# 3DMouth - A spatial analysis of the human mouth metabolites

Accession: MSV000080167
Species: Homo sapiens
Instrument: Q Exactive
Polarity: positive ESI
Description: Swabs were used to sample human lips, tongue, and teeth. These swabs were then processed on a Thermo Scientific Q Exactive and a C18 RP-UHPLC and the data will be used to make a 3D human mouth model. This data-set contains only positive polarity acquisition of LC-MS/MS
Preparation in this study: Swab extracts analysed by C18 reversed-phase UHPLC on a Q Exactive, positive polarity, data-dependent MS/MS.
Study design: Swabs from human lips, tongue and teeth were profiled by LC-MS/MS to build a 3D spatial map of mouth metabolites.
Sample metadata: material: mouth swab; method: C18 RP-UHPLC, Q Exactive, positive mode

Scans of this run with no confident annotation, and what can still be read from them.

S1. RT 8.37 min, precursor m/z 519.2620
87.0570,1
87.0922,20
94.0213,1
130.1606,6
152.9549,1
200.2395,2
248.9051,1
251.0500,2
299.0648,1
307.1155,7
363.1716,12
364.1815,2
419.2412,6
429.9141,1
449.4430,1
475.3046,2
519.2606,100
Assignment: By mass alone: 130.1606 C8H20N+, 87.0922 C4H11N2+, 87.0570 C3H7N2O+.

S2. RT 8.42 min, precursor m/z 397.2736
107.0860,3
111.0807,100 <C7H11O+>
112.0854,8
125.0963,15 <C8H13O+>
133.0665,3
153.0911,10 <C9H13O2+>
175.0063,3
176.9853,5
189.1271,3
191.0009,4
201.1279,3
257.1559,3
257.1898,10
285.1484,3
313.2156,5 <C16H34KO3+ (loss of C5H8O)>
333.1801,3
351.1903,4
369.2854,3
Assignment: A weak lead: MG 18:0, C21H42O4, [M+K]+. Another ion of the same compound would help confirm this. Confidence 0.51.

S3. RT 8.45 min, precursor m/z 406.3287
111.0443,6 <C6H7O2+>
155.0701,38 <C8H11O3+>
156.0751,4
173.0808,15
217.1073,9
261.1381,3
345.1594,3
360.2812,4
360.3232,87 <C22H43NNaO+ (loss of CH2O2)>
361.3268,25
389.1801,49
390.1831,11
406.3289,100 <C23H45NNaO3+ precursor>
Assignment: C23H45NNaO3+; most likely C23H45NO3 as [M+Na]+. No structure assigned. Another ion of the same compound would help confirm this. Confidence 0.77.

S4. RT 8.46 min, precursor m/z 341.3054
81.0704,20 <C6H9+>
83.0861,18 <C6H11+>
85.0774,14
85.1019,27 <C6H13+>
89.0601,17
95.0859,31 <C7H11+>
97.1016,18 <C7H13+>
103.0757,21 <C5H11O2+>
105.0348,12
109.1014,24 <C8H13+>
111.0819,20 <C7H11O+>
111.1182,11 <C8H15+>
123.1183,15 <C9H15+>
163.0773,15
184.0751,9
301.1405,22
325.3099,20
341.3044,100 <C21H41O3+ precursor>
Assignment: Tentative composition C21H41O3+. Confidence 0.87.
Structure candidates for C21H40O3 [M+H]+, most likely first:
  Glycidyl stearate, CCCCCCCCCCCCCCCCCC(=O)OCC1CO1, p=7%
  other, p=93%

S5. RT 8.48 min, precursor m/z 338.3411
81.0712,56 <C6H9+>
83.0861,75 <C6H11+>
85.1026,19 <C6H13+>
95.0860,58 <C7H11+>
97.1026,64 <C7H13+>
100.0773,16 <C5H10NO+>
109.1015,49 <C8H13+>
111.0819,17 <C7H11O+>
111.1182,26 <C8H15+>
114.0929,18 <C6H12NO+>
121.1028,33 <C9H13+>
123.1170,27 <C9H15+>
125.0979,20 <C8H13O+>
135.1168,31 <C10H15+>
149.1344,24 <C11H17+>
303.3029,27
321.3204,30
338.3409,100 <C22H44NO+ precursor>
Assignment: C22H44NO+; most likely C22H43NO as [M+H]+. No structure assigned. Class: Fatty Acyls. Confidence 0.96.

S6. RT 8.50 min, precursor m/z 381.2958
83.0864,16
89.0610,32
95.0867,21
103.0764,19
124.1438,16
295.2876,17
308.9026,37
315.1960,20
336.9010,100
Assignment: Tentative composition C21H42NaO4+. A better scan would help confirm this.

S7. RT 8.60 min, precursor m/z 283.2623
81.0705,40 <C6H9+>
83.0861,62 <C6H11+>
85.1017,36 <C6H13+>
95.0859,62 <C7H11+>
97.0652,26 <C6H9O+>
97.1016,60 <C7H13+>
107.0858,40 <C8H11+>
109.1016,38 <C8H13+>
116.9721,31
121.1014,33 <C9H13+>
135.1168,48 <C10H15+>
149.1325,35 <C11H17+>
163.1479,26
186.2216,100
233.8998,79
238.8789,32
247.2419,42 <C18H31+ (loss of 2 H2O)>
261.8946,77
Assignment: The ion is C18H35O2+. A better scan would help confirm this. Confidence 0.97.

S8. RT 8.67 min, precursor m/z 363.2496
81.0709,4 <C6H9+>
89.0609,4
90.9779,5
95.0869,4 <C7H11+>
139.0013,4
149.0232,100 <C8H5O3+>
150.0282,9
200.2371,18
251.1292,16 <C14H19O4+>
317.2866,9
318.2879,4
319.2306,5 <C20H31O3+ (loss of C2H4O)>
340.1665,5
Assignment: [M+H]+ of C22H34O4; a weak lead is Diheptyl phthalate, CCCCCCCOC(=O)c1ccccc1C(=O)OCCCCCCC or something close to it. Confidence 0.53.
Structure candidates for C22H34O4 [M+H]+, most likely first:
  Diheptyl phthalate, CCCCCCCOC(=O)c1ccccc1C(=O)OCCCCCCC, p=14%
  Diisoheptyl phthalate, CC(C)CCCCOC(=O)c1ccccc1C(=O)OCCCCC(C)C, p=5%
  2-O-nonyl 1-O-pentyl benzene-1,2-dicarboxylate, CCCCCCCCCOC(=O)c1ccccc1C(=O)OCCCCC, p=4%
  2-tetradecoxycarbonylbenzoic acid, CCCCCCCCCCCCCCOC(=O)c1ccccc1C(=O)O, p=3%
  other, p=74%

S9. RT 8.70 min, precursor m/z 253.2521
81.0704,76 <C6H9+>
83.0861,71 <C6H11+>
85.1018,35 <C6H13+>
87.0454,19
89.0604,48
93.0711,11 <C7H9+>
95.0860,100 <C7H11+>
97.1015,70 <C7H13+>
103.0757,55
109.1014,55 <C8H13+>
111.1184,29 <C8H15+>
121.1029,22 <C9H13+>
123.1183,30 <C9H15+>
133.0874,11
135.1182,20 <C10H15+>
184.8889,55
195.1406,28
219.2125,12 <C16H27+ (loss of CH6O)>
Assignment: The ion is C17H33O+. A better scan would help confirm this. Confidence 0.91.
Structure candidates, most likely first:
  Methyl hexadecanoate, CCCCCCCCCCCCCCCC(=O)OC as [M+H-H2O]+, p=5%
  FA 17:0, CCCCCCCCCCCCCCCCC(=O)O as [M+H-H2O]+, p=5%
  heptadec-10-en-2-one, CCCCCCC=CCCCCCCCC(C)=O as [M+H]+, p=4%
  4-hydroxyheptadecan-6-one, CCCCCCCCCCCC(=O)CC(O)CCC as [M+H-H2O]+, p=3%
  other, p=83%

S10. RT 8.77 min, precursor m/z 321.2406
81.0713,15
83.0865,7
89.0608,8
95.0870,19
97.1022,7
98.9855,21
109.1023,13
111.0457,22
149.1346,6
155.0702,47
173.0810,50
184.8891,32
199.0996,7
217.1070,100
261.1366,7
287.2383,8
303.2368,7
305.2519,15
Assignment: By mass alone: 111.0457 C6H7O2+, 109.1023 C8H13+, 97.1022 C7H13+, 95.0870 C7H11+, 89.0608 C4H9O2+, 83.0865 C6H11+, 81.0713 C6H9+.

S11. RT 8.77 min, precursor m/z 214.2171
83.0504,3 <C5H7O+>
83.0868,3 <C6H11+>
85.1025,3 <C6H13+>
87.0454,6
95.0867,3 <C7H11+>
99.0808,22 <C6H11O+>
111.0457,8
116.1450,22 <C7H18N+ (loss of C6H10O)>
128.1446,3 <C8H18N+ (loss of C5H10O)>
129.0556,6
130.1230,16 <C7H16NO+ (loss of C6H12)>
132.0562,3
147.0680,3
155.0724,8
173.0841,9
174.0786,3
175.0981,5
214.2166,100 <C13H28NO+ precursor>
Assignment: C13H28NO+; most likely C13H27NO as [M+H]+. No structure assigned. A better scan would help confirm this. Confidence 0.91.

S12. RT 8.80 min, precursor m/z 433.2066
83.0497,7 <C5H7O+>
98.9846,10
111.0443,15 <C6H7O2+>
127.0753,5 <C7H11O2+>
129.0547,5 <C6H9O3+>
155.0701,100 <C8H11O3+>
156.0734,10
173.0807,22 <C8H13O4+>
217.1068,15 <C10H17O5+>
389.1800,8 <C18H29O9+ (loss of C2H4O)>
433.2064,31 <C20H33O10+ precursor>
Assignment: Tentatively 1,4,7,14,17,20-hexaoxacyclohexacosane-8,13,21,26-tetrone, O=C1CCCCC(=O)OCCOCCOC(=O)CCCCC(=O)OCCOCCO1 (C20H32O10, [M+H]+). Class: Carboxylic acids and derivatives. Confidence 0.67.
Structure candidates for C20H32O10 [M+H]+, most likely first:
  1,4,7,14,17,20-hexaoxacyclohexacosane-8,13,21,26-tetrone, O=C1CCCCC(=O)OCCOCCOC(=O)CCCCC(=O)OCCOCCO1, p=67%
  other, p=33%

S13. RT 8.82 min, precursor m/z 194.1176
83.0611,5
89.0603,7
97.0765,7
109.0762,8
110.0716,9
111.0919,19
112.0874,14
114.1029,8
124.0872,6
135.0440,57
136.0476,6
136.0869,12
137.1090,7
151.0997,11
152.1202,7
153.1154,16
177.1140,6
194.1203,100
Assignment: Mass differences fit C3H9N to 135.0440. By mass alone: 137.1090 C8H13N2+, 89.0603 C4H9O2+.

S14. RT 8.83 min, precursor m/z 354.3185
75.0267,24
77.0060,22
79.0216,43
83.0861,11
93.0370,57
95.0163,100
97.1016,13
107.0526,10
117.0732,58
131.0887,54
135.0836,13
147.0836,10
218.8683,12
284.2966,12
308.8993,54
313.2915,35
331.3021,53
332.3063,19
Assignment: By mass alone: 97.1016 C7H13+, 83.0861 C6H11+.

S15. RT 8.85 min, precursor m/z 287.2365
81.0713,10 <C6H9+>
95.0869,9 <C7H11+>
107.0870,6 <C8H11+>
109.1015,8 <C8H13+>
119.0872,7 <C9H11+>
121.1013,8 <C9H13+>
123.1183,5 <C9H15+>
128.1436,9
133.1027,5 <C10H13+>
135.0806,10 <C9H11O+>
173.1351,5
215.1825,5
235.8953,9
242.2150,14
263.8905,10
269.2260,11 <C20H29+ (loss of H2O)>
271.2418,19
287.2365,100 <C20H31O+ precursor>
Assignment: The ion is C20H31O+. Confidence 0.96.

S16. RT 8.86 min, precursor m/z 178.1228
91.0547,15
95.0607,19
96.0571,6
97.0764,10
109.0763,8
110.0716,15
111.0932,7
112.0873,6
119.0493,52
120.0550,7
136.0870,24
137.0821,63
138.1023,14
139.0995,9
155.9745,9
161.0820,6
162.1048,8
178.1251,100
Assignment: Tentative composition C11H16NO+. A better scan would help confirm this.

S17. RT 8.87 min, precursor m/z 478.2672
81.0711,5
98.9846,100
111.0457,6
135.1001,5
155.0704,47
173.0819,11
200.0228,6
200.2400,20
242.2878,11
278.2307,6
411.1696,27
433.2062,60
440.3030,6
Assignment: By mass alone: 111.0457 C6H7O2+, 81.0711 C6H9+.

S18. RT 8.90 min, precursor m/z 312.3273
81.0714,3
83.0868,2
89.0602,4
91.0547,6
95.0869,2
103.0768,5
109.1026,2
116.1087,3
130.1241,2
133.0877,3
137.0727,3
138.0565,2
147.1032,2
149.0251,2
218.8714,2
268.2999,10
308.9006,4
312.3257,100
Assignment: C20H42NO+; most likely C20H41NO as [M+H]+. No structure assigned.

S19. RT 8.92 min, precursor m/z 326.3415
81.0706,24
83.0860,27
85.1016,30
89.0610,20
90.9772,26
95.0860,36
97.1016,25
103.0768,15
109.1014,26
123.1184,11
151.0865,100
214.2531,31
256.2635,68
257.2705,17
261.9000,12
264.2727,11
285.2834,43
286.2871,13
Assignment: By mass alone: 123.1184 C9H15+, 109.1014 C8H13+, 103.0768 C5H11O2+, 97.1016 C7H13+, 95.0860 C7H11+, 89.0610 C4H9O2+, 85.1016 C6H13+, 83.0860 C6H11+, 81.0706 C6H9+. Commonly read as 89.0610 (polyethylene glycol unit), though other structures fit.

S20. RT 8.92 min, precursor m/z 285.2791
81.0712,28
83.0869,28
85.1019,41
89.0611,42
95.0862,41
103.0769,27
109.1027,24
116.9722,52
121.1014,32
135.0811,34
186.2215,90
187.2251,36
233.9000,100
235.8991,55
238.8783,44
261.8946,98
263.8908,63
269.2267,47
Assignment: C18H37O2+; most likely C18H36O2 as [M+H]+. No structure assigned.

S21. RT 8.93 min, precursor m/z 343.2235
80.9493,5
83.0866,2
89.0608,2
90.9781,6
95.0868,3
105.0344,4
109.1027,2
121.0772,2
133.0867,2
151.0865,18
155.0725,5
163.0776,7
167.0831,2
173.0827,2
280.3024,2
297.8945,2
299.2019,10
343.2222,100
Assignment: By mass alone: 109.1027 C8H13+, 95.0868 C7H11+, 89.0608 C4H9O2+, 83.0866 C6H11+.

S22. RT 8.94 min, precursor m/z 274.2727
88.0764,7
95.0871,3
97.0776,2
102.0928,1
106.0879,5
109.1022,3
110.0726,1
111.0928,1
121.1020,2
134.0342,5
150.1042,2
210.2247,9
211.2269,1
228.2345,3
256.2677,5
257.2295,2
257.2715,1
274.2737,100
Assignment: Tentative composition C16H36NO2+. A better scan would help confirm this.

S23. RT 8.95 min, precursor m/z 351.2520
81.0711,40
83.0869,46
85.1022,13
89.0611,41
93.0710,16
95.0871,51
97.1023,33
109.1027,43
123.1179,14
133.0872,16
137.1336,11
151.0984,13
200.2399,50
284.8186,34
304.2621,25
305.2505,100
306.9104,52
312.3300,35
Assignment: By mass alone: 137.1336 C10H17+, 123.1179 C9H15+, 109.1027 C8H13+, 97.1023 C7H13+, 95.0871 C7H11+, 93.0710 C7H9+, 89.0611 C4H9O2+, 85.1022 C6H13+, 83.0869 C6H11+, 81.0711 C6H9+. Commonly read as 89.0611 (polyethylene glycol unit), though other structures fit.

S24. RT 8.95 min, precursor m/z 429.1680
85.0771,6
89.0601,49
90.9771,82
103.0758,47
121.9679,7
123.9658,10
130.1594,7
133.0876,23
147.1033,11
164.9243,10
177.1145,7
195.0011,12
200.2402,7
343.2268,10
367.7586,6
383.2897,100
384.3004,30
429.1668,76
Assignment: By mass alone: 130.1594 C8H20N+, 89.0601 C4H9O2+, 85.0771 C4H9N2+. Commonly read as 89.0601 (polyethylene glycol unit), though other structures fit.

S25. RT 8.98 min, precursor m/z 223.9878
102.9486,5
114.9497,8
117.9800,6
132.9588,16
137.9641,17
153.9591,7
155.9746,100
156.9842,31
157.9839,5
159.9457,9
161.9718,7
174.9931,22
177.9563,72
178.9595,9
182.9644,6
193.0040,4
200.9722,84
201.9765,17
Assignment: Reads as inorganic or metal-containing ion. Confidence 0.80.
